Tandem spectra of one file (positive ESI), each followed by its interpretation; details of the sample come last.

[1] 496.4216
89.0599, 100 / 133.0861, 57 / 177.1124, 12 / 184.0735, 4 / 187.0755, 7 / 283.1755, 37 = C12H27O7+ / 284.1790, 5
Result: Ion C26H58NO7+, likely [M+NH4]+ of C26H54O7; structure open. Confidence 0.89. Eluted at 386 s.
Candidates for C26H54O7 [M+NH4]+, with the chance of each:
3,6,9,12,15,18-Hexaoxadotriacontan-1-ol, CCCCCCCCCCCCCCOCCOCCOCCOCCOCCOCCO, p=30%
CCCCCCCCCCCCC(C)OCCOCCOCCOCCOCCOCCO (in silico), p=7%
other, p=63%

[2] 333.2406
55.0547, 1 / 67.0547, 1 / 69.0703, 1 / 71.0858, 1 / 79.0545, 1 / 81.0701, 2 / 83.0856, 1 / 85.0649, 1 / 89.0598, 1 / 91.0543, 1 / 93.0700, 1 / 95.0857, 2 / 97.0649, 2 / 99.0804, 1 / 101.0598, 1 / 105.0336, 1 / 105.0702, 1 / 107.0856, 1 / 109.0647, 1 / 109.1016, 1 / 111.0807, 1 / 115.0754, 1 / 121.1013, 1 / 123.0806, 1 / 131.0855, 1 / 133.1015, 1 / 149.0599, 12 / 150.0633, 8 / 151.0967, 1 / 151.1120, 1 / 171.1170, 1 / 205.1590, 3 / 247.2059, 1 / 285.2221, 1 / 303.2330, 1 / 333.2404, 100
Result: The ion is C19H34NaO3+. Another ion of the same compound would help confirm this. Eluted at 386 s.

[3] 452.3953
86.0966, 6 / 89.0599, 100 / 133.0861, 68 / 134.0894, 4 / 151.0967, 5 = C6H15O4+ / 165.0912, 4 = C10H13O2+ / 177.1123, 7 / 195.1229, 4 = C8H19O5+ / 239.1492, 70 = C10H23O6+ / 240.1526, 9
Result: [M+NH4]+ of C24H50O6; probably CCCCCCCCCCCCCCOCCOCCOCCOCCOCCO or a near isomer. Class: Organooxygen compounds. Confidence 0.74. Eluted at 386 s.
Candidates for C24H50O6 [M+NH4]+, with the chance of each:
CCCCCCCCCCCCCCOCCOCCOCCOCCOCCO, p=74%
other, p=26%

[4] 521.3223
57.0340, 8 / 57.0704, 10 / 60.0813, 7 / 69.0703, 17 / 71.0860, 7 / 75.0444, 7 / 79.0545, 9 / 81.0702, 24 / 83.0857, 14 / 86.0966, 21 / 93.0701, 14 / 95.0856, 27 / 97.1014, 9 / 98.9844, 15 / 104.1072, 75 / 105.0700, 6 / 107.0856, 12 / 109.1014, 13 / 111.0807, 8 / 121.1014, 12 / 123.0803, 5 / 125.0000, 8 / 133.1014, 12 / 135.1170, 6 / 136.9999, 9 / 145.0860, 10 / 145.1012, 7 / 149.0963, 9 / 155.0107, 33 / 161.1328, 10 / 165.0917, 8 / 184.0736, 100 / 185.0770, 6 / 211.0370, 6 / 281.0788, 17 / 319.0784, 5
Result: Fragments with one fitting formula: 165.0917 C10H13O2+, 161.1328 C12H17+, 149.0963 C10H13O+, 145.1012 C11H13+, 145.0860 C7H13O3+, 135.1170 C10H15+, 133.1014 C10H13+, 123.0803 C8H11O+, 111.0807 C7H11O+, 109.1014 C8H13+, 107.0856 C8H11+, 105.0700 C8H9+, 104.1072 C5H14NO+, 97.1014 C7H13+, 95.0856 C7H11+, 93.0701 C7H9+, 86.0966 C5H12N+, 83.0857 C6H11+, 81.0702 C6H9+, 79.0545 C6H7+, 75.0444 C3H7O2+, 71.0860 C5H11+, 69.0703 C5H9+, 60.0813 C3H10N+, 57.0704 C4H9+, 57.0340 C3H5O+. Formula: undetermined. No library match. Eluted at 387 s.

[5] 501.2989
55.0547, 4 = C4H7+ / 57.0704, 4 = C4H9+ / 67.0547, 5 = C5H7+ / 69.0703, 4 = C5H9+ / 71.0859, 5 = C5H11+ / 79.0545, 3 = C6H7+ / 81.0702, 17 = C6H9+ / 83.0857, 4 = C6H11+ / 93.0700, 4 = C7H9+ / 95.0857, 14 = C7H11+ / 96.0888, 3 / 107.0857, 6 = C8H11+ / 109.1013, 12 = C8H13+ / 111.0807, 4 = C7H11O+ / 119.0856, 4 = C9H11+ / 121.1013, 9 / 123.1171, 5 = C9H15+ / 125.0965, 6 = C8H13O+ / 135.1171, 5 = C10H15+ / 139.1117, 5 = C9H15O+ / 155.1167, 4 / 159.1169, 4 = C12H15+ / 165.0913, 13 = C10H13O2+ / 175.0572, 3 / 193.0265, 3 = C11H6NaO2+ / 201.1651, 3 = C15H21+ / 203.0683, 4 = C10H12NaO3+ / 205.1227, 3 = C13H17O2+ / 321.2764, 5 / 419.0597, 3 / 469.4801, 4 / 501.2982, 100 = precursor
Result: Ion C31H42NaO4+, likely [M+Na]+ of C31H42O4; structure open. Another ion of the same compound would help confirm this. Confidence 0.74. Eluted at 387 s.

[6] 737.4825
55.0549, 4 = C4H7+ / 59.0497, 74 = C3H7O+ / 69.0703, 5 = C5H9+ / 73.0288, 15 = C3H5O2+ / 81.0701, 4 = C6H9+ / 85.0649, 7 = C5H9O+ / 87.0443, 23 = C4H7O2+ / 87.0624, 5 / 87.0806, 4 = C5H11O+ / 89.0599, 100 / 101.0599, 13 = C5H9O2+ / 103.0756, 20 = C5H11O2+ / 129.0911, 5 = C7H13O2+ / 133.0861, 32 / 147.1018, 12 = C7H15O3+ / 177.1122, 7 / 191.1278, 8 / 205.1438, 6 = C10H21O4+
Result: Ion C40H66N4NaO7+, likely [M+Na]+ of C40H66N4O7; structure open. Class: Polypeptides. Another ion of the same compound would help confirm this. Confidence 0.87. Eluted at 388 s.

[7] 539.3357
57.0340, 5 = C3H5O+ / 57.0704, 5 = C4H9+ / 67.0546, 5 = C5H7+ / 69.0702, 6 = C5H9+ / 71.0496, 10 = C4H7O+ / 71.0859, 5 = C5H11+ / 81.0701, 7 = C6H9+ / 83.0858, 7 = C6H11+ / 86.0966, 8 / 89.0599, 32 = C4H9O2+ / 90.9768, 4 / 95.0856, 7 = C7H11+ / 104.1072, 15 / 109.1014, 4 = C8H13+ / 133.0861, 14 = C6H13O3+ / 145.0862, 100 = C7H13O3+ / 146.0893, 6 / 155.0106, 12 = C3H8O5P+ / 281.0789, 14 = C10H18O7P+ / 327.2027, 7
Result: Tentative composition C26H52O9P+. Eluted at 388 s.

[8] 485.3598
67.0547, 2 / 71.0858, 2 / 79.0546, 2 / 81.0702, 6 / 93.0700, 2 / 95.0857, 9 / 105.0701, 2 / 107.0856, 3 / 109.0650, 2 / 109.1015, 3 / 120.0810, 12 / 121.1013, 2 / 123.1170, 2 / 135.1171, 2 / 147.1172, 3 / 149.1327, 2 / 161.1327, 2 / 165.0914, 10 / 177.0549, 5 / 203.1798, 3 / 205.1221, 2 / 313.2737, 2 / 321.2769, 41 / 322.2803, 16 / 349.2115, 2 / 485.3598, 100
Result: Tentative composition C26H49N2O6+. Another ion of the same compound would help confirm this. Eluted at 388 s.

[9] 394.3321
81.0702, 5 = C6H9+ / 86.0966, 52 = C5H12N+ / 89.0599, 5 / 95.0857, 4 = C7H11+ / 100.0758, 100 = C5H10NO+ / 101.0792, 5 / 115.0755, 19 = C6H11O2+ / 132.1021, 60 = C6H14NO2+ / 195.1229, 5
Result: Likely the lipid FA 18:2 amide of leucine (C24H43NO3, [M+H]+). Confidence 0.77. Eluted at 389 s.

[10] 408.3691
89.0598, 98 / 107.0704, 7 = C4H11O3+ / 133.0861, 52 / 151.0967, 9 = C6H15O4+ / 177.1124, 8 / 195.1229, 100 = C8H19O5+ / 196.1262, 9
Result: Tentatively 2-[2-[2-(2-tetradecoxyethoxy)ethoxy]ethoxy]ethanol, CCCCCCCCCCCCCCOCCOCCOCCOCCO or a related isomer (C22H46O5, [M+NH4]+). Class: Organooxygen compounds. Confidence 0.64. Eluted at 389 s.
Candidates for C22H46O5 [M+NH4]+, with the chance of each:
2-[2-[2-(2-tetradecoxyethoxy)ethoxy]ethoxy]ethanol, CCCCCCCCCCCCCCOCCOCCOCCOCCO, p=64%
other, p=36%

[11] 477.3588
55.0548, 5 = C4H7+ / 57.0704, 5 = C4H9+ / 67.0547, 6 = C5H7+ / 69.0703, 17 = C5H9+ / 81.0701, 27 = C6H9+ / 83.0857, 11 = C6H11+ / 93.0700, 13 = C7H9+ / 95.0856, 27 = C7H11+ / 97.1014, 7 = C7H13+ / 105.0700, 7 = C8H9+ / 107.0856, 19 = C8H11+ / 109.1013, 30 = C8H13+ / 119.0858, 8 = C9H11+ / 121.1013, 17 / 123.1169, 13 = C9H15+ / 127.1120, 5 = C8H15O+ / 133.1014, 7 = C10H13+ / 135.1170, 19 = C10H15+ / 137.1326, 6 = C10H17+ / 147.1169, 10 = C11H15+ / 149.0963, 13 = C10H13O+ / 149.1327, 16 = C11H17+ / 159.1174, 6 = C12H15+ / 161.1327, 8 = C12H17+ / 163.1118, 6 = C11H15O+ / 163.1482, 7 = C12H19+ / 165.0912, 100 = C10H13O2+ / 166.0945, 11 / 173.1328, 7 = C13H17+ / 175.1118, 5 = C12H15O+ / 177.0911, 9 = C11H13O2+ / 177.1638, 6 = C13H21+ / 191.1071, 6 = C12H15O2+ / 205.1225, 14 = C13H17O2+ / 306.2789, 10 / 315.2298, 28
Result: Ion C29H49O5+, likely [M+H]+ of C29H48O5; structure open. Class: Prenol lipids. Confidence 0.85. Eluted at 390 s.
Candidates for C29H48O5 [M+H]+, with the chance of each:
CC1=C(C)C(=O)C(CCC(C)(O)CCCC(C)CCCC(C)CCCC(C)C(=O)O)=C(C)C1=O, p=20%
other, p=80%

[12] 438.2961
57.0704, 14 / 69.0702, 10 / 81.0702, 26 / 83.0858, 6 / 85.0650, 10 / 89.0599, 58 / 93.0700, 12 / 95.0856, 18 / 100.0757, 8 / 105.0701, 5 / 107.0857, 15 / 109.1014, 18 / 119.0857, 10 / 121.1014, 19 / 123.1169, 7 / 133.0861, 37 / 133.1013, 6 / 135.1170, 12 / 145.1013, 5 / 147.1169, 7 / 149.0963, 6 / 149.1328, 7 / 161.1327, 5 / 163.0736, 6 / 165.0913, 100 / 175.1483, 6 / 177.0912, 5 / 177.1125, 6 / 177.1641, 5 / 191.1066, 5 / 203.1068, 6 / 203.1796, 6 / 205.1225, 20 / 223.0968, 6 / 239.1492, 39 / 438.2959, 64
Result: Fragments with one fitting formula: 165.0913 C10H13O2+, 161.1327 C12H17+, 149.1328 C11H17+, 149.0963 C10H13O+, 147.1169 C11H15+, 145.1013 C11H13+, 135.1170 C10H15+, 133.1013 C10H13+, 133.0861 C6H13O3+, 123.1169 C9H15+, 119.0857 C9H11+, 109.1014 C8H13+, 107.0857 C8H11+, 105.0701 C8H9+, 100.0757 C5H10NO+, 95.0856 C7H11+, 93.0700 C7H9+, 89.0599 C4H9O2+, 85.0650 C5H9O+, 83.0858 C6H11+, 81.0702 C6H9+, 69.0702 C5H9+, 57.0704 C4H9+. Formula: undetermined. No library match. Eluted at 390 s.

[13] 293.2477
67.0546, 56 = C5H7+ / 69.0703, 12 = C5H9+ / 79.0545, 7 = C6H7+ / 81.0701, 100 = C6H9+ / 82.0735, 6 / 83.0858, 9 = C6H11+ / 90.9768, 13 / 91.0545, 5 = C7H7+ / 93.0700, 16 = C7H9+ / 95.0857, 100 = C7H11+ (loss of C12H22O2) / 96.0890, 7 / 107.0857, 16 = C8H11+ (loss of C11H22O2) / 109.1014, 41 = C8H13+ (loss of C11H20O2) / 119.0858, 7 = C9H11+ (loss of C10H22O2) / 121.1013, 16 / 123.1170, 21 = C9H15+ (loss of C10H18O2) / 131.0857, 12 = C10H11+ (loss of C9H22O2) / 133.1012, 5 = C10H13+ (loss of C9H20O2) / 135.1170, 14 = C10H15+ (loss of C9H18O2) / 137.1327, 16 = C10H17+ (loss of C9H16O2) / 145.1015, 6 = C11H13+ (loss of C8H20O2) / 147.1170, 7 = C11H15+ (loss of C8H18O2) / 149.1326, 9 = C11H17+ (loss of C8H16O2) / 151.1483, 12 = C11H19+ (loss of C8H14O2) / 158.9642, 5 / 159.1170, 9 = C12H15+ (loss of C7H18O2) / 161.1328, 5 = C12H17+ (loss of C7H16O2) / 163.1119, 7 = C11H15O+ (loss of C8H18O) / 163.1484, 8 = C12H19+ (loss of C7H14O2) / 173.1327, 11 / 177.1275, 6 = C12H17O+ (loss of C7H16O) / 177.1639, 6 = C13H21+ (loss of C6H12O2) / 187.1480, 6 / 243.2111, 11 = C18H27+ (loss of CH6O2) / 261.2220, 11 = C18H29O+ (loss of CH4O) / 293.2477, 30 = precursor
Result: A weak lead: FA 18:3 methyl ester, C19H32O2, [M+H]+. Confidence 0.84. Eluted at 390 s.

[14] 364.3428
89.0599, 80 / 133.0861, 14 / 151.0967, 100 = C6H15O4+ / 152.1000, 6
Result: Tentatively 2-[2-(2-tetradecoxyethoxy)ethoxy]ethanol, CCCCCCCCCCCCCCOCCOCCOCCO or a related isomer (C20H42O4, [M+NH4]+). Class: Organooxygen compounds. Confidence 0.59. Eluted at 391 s.
Candidates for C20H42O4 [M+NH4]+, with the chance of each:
2-[2-(2-tetradecoxyethoxy)ethoxy]ethanol, CCCCCCCCCCCCCCOCCOCCOCCO, p=59%
other, p=41%

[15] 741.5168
59.0497, 9 = C3H7O+ / 69.0703, 5 = C5H9+ / 86.0966, 100 = C5H12N+ / 87.0999, 4 / 89.0598, 11 / 116.0707, 23 = C5H10NO2+ / 120.0809, 30 = C8H10N+ / 133.0861, 4 / 233.1651, 4 = C14H21N2O+ / 263.1393, 14 = C14H19N2O3+ / 461.3741, 4 = C28H49N2O3+
Result: Ion C42H69N4O7+, likely [M+H]+ of C42H68N4O7; structure open. Confidence 0.77. Eluted at 392 s.

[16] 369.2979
52.9536, 3 / 54.9964, 3 / 55.0546, 3 = C4H7+ / 59.9821, 4 / 60.0449, 13 / 69.0702, 7 = C5H9+ / 81.0700, 10 = C6H9+ / 83.0858, 8 = C6H11+ / 95.0855, 13 = C7H11+ / 97.1012, 5 = C7H13+ / 109.1010, 9 = C8H13+ / 119.0857, 4 = C9H11+ / 121.1012, 7 / 123.0415, 5 / 123.0806, 4 = C8H11O+ / 123.1172, 5 = C9H15+ / 147.1170, 7 = C11H15+ / 151.0758, 4 / 156.0591, 4 / 184.8896, 11 / 198.0659, 4 / 203.1528, 4 / 209.0786, 5 / 210.2512, 4 / 228.9074, 4 / 279.0872, 4 / 290.1712, 4 / 345.1311, 4 / 356.1016, 5 / 369.2980, 100 = precursor
Result: The ion is C20H42NaO4+. Class: Organooxygen compounds. Another ion of the same compound would help confirm this. Confidence 0.98. Eluted at 392 s.

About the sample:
Species: Mus musculus
Acquired on: Q Exactive
Method: C18 positive mode DDA Q Exactive
Material: feces
Title: Maternal Infant Mouse Antibiotics
Tags: antibiotics, milk
Repository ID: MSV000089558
